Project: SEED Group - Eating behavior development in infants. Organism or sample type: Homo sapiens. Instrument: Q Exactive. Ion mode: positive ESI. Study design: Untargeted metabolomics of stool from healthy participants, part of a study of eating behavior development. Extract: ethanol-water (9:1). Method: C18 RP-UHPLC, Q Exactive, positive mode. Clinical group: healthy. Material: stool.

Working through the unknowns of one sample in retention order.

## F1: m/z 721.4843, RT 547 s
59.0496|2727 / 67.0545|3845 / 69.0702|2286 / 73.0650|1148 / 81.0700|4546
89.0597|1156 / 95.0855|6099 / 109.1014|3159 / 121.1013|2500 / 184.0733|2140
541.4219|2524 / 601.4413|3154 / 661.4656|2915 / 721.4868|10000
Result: Neutral losses: C2H4O2 to 661.4656, C6H12O6 to 541.4219. Low-mass fragments fit 109.1014 C8H13+, 95.0855 C7H11+, 89.0597 C4H9O2+, 81.0700 C6H9+, 73.0650 C4H9O+, 69.0702 C5H9+, 67.0545 C5H7+, 59.0496 C3H7O+. Often a marker: 89.0597 (polyethylene glycol unit); isomers are possible.

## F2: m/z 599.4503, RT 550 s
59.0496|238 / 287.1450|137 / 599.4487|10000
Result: Tentative composition C32H64NaO8+. Estimated probability 0.84.
Peak formulas, by exact mass: 59.0496 C3H7O+; 287.1450 C12H24NaO6+; 599.4487 precursor

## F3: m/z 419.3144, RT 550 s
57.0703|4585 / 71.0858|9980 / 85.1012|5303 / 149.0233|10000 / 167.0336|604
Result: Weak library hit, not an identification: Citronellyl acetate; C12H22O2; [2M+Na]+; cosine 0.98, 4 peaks. Ranked ion formulas (unconfirmed): C26H43O4+, score 0.88. If C26H43O4+: fragments: 167.0336 C8H7O4+, 149.0233 C8H5O3+, 85.1012 C6H13+, 71.0858 C5H11+, 57.0703 C4H9+.

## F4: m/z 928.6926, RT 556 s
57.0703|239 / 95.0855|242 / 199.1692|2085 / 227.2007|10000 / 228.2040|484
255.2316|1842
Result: [M+NH4]+ of C48H94O15; a weak lead is CCCCCCCCCCCC(=O)OCCOCCOCCOCCOCCOCCOCCOCCOCCOCCOCCOCCOC(=O)CCCCCCCCCCC or something close to it. Likely class: Glycerolipids. Estimated probability 0.54.
Peak formulas, by exact mass: 199.1692 C12H23O2+; 227.2007 C14H27O2+; 255.2316 C16H31O2+
Ranked candidates for C48H94O15 [M+NH4]+: CCCCCCCCCCCC(=O)OCCOCCOCCOCCOCCOCCOCCOCCOCCOCCOCCOCCOC(=O)CCCCCCCCCCC 54%; CCCCCCCCCCCCCC(=O)OCCOCCOCCOCCOCCOCCOCCOCCOCCOCCOCCOCCOC(=O)CCCCCCCCC (in silico) 5%; other 41%

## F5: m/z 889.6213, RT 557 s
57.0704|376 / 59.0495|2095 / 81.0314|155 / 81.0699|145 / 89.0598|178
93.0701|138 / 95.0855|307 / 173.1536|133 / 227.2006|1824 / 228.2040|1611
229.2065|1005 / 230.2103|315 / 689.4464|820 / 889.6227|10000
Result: [M+Na]+ of C46H90O14; a weak lead is CCCCCCCCCCCC(=O)OCCOCCOCCOCCOCCOCCOCCOCCOCCOCCOCCOC(=O)CCCCCCCCCCC or something close to it. Estimated probability 0.54.
Peak formulas, by exact mass: 57.0704 C4H9+; 59.0495 C3H7O+; 81.0314 C3H6NaO+; 81.0699 C6H9+; 89.0598 C4H9O2+; 93.0701 C7H9+; 95.0855 C7H11+; 173.1536 C10H21O2+; 227.2006 C14H27O2+; 689.4464 C34H66NaO12+; 889.6227 precursor
Ranked candidates for C46H90O14 [M+Na]+: CCCCCCCCCCCC(=O)OCCOCCOCCOCCOCCOCCOCCOCCOCCOCCOCCOC(=O)CCCCCCCCCCC 54%; other 46%

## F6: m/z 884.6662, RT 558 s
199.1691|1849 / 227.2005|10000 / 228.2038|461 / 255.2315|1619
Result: C46H94NO14+; most likely C46H90O14 as [M+NH4]+. No structure assigned. Estimated probability 0.95.
Peak formulas, by exact mass: 199.1691 C12H23O2+; 227.2005 C14H27O2+; 255.2315 C16H31O2+
Ranked candidates for C46H90O14 [M+NH4]+: CCCCCCCCCCCC(=O)OCCOCCOCCOCCOCCOCCOCCOCCOCCOCCOCCOC(=O)CCCCCCCCCCC 30%; CCCCCCCCCCCCCC(=O)OCCOCCOCCOCCOCCOCCOCCOCCOCCOCCOCCOC(=O)CCCCCCCCC (in silico) 8%; other 62%

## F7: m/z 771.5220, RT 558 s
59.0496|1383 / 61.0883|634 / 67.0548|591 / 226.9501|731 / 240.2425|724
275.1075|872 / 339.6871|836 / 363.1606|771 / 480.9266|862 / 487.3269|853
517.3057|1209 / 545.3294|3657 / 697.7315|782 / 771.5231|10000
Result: Low-mass fragments fit 67.0548 C5H7+, 59.0496 C3H7O+.

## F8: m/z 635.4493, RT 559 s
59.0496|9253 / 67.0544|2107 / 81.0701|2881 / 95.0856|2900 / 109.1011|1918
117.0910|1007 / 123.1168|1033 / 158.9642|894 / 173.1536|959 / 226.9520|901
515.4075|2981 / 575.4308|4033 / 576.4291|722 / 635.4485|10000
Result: C35H64NaO8+; most likely C35H64O8 as [M+Na]+. No structure assigned. Estimated probability 0.71.
Peak formulas, by exact mass: 59.0496 C3H7O+; 67.0544 C5H7+; 81.0701 C6H9+; 95.0856 C7H11+; 109.1011 C8H13+; 117.0910 C6H13O2+; 123.1168 C9H15+; 173.1536 C10H21O2+; 635.4485 precursor

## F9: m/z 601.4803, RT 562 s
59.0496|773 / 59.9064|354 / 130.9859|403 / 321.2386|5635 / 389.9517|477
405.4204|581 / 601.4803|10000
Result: Tentative composition C36H66NaO5+. Estimated probability 0.61.
Peak formulas, by exact mass: 59.0496 C3H7O+; 321.2386 C18H34NaO3+; 601.4803 precursor

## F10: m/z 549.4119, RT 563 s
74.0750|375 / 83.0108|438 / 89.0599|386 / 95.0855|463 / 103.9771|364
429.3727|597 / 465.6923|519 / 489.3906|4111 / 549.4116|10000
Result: Tentative composition C31H58NaO6+. Estimated probability 0.80.
Peak formulas, by exact mass: 83.0108 C2H4NaO2+; 95.0855 C7H11+; 489.3906 C29H54NaO4+ (C2H4O2 lost); 549.4116 precursor
Ranked candidates for C31H58O6 [M+Na]+: 4,7-di(octanoyloxy)heptyl octanoate, CCCCCCCC(=O)OCCCC(CCCOC(=O)CCCCCCC)OC(=O)CCCCCCC 9%; CCCCCCCCCCCC(CC(OC(C)=O)C(CCCCCC)C(=O)OCC)OC1CCCCO1 4%; other 87%

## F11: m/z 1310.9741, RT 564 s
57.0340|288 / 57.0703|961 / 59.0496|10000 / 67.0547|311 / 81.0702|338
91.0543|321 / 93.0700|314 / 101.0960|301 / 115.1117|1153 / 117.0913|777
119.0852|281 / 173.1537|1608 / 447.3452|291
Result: Low-mass fragments fit 117.0913 C6H13O2+, 59.0496 C3H7O+, 57.0703 C4H9+.

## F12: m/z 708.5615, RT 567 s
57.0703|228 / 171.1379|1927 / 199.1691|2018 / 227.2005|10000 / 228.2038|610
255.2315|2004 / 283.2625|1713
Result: [M+NH4]+ of C38H74O10; a weak lead is CCCCCCCCCCCC(=O)OCCOCCOCCOCCOCCOCCOCCOC(=O)CCCCCCCCCCC or something close to it. Likely class: Glycerolipids. Estimated probability 0.67.
Peak formulas, by exact mass: 171.1379 C10H19O2+; 199.1691 C12H23O2+; 227.2005 C14H27O2+; 255.2315 C16H31O2+; 283.2625 C18H35O2+
Ranked candidates for C38H74O10 [M+NH4]+: CCCCCCCCCCCC(=O)OCCOCCOCCOCCOCCOCCOCCOC(=O)CCCCCCCCCCC 67%; other 33%

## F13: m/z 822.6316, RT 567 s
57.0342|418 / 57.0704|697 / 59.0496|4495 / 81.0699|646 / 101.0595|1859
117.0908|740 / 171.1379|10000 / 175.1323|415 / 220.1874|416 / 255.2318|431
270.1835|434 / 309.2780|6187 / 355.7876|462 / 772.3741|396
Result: Tentative composition C44H88NO12+. Estimated probability 0.66.
Peak formulas, by exact mass: 57.0342 C3H5O+; 57.0704 C4H9+; 59.0496 C3H7O+; 81.0699 C6H9+; 101.0595 C5H9O2+; 117.0908 C6H13O2+; 171.1379 C10H19O2+; 175.1323 C9H19O3+; 255.2318 C16H31O2+; 309.2780 C20H37O2+

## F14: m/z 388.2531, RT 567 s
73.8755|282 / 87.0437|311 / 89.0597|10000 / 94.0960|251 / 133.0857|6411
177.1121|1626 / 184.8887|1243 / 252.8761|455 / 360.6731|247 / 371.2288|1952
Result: [M+NH4]+ of C16H34O9, probably Octaethylene glycol, OCCOCCOCCOCCOCCOCCOCCOCCO. Estimated probability 0.89.
Peak formulas, by exact mass: 89.0597 C4H9O2+ from *CCOCCO; 177.1121 C8H17O4+ from *CCOCCOCCOCCO; 371.2288 C16H35O9+ (NH3 lost)
Ranked candidates for C16H34O9 [M+NH4]+: Octaethylene glycol, OCCOCCOCCOCCOCCOCCOCCOCCO 89%; other 11%

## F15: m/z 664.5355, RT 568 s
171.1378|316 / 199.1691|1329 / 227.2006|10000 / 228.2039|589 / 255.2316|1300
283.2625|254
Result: [M+NH4]+ of C36H70O9; a weak lead is CCCCCCCCCCCCCCCC(=O)OCCOCCOCCOCCOCCOCCOC(=O)CCCCCCC or something close to it. Estimated probability 0.52.
Peak formulas, by exact mass: 199.1691 C12H23O2+; 227.2006 C14H27O2+; 255.2316 C16H31O2+
Ranked candidates for C36H70O9 [M+NH4]+: CCCCCCCCCCCCCCCC(=O)OCCOCCOCCOCCOCCOCCOC(=O)CCCCCCC 29%; CCCCCCCCCCCC(=O)OCCOCCOCCOCCOCCOCCOC(=O)CCCCCCCCCCC 28%; CCCCCCCCCCCCCC(=O)OCCOCCOCCOCCOCCOCCOC(=O)CCCCCCCCC (in silico) 4%; other 39%

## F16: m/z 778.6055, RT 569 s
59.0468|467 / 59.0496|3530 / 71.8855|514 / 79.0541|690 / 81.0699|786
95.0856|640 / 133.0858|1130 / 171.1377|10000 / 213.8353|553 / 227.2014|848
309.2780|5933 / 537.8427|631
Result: Low-mass fragments fit 95.0856 C7H11+, 81.0699 C6H9+, 79.0541 C6H7+, 59.0496 C3H7O+.

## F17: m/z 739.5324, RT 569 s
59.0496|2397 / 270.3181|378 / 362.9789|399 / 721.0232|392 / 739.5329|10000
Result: C40H76NaO10+; most likely C40H76O10 as [M+Na]+. No structure assigned. This ion alone may not settle the call. Estimated probability 0.72.
Peak formulas, by exact mass: 59.0496 C3H7O+; 739.5329 precursor
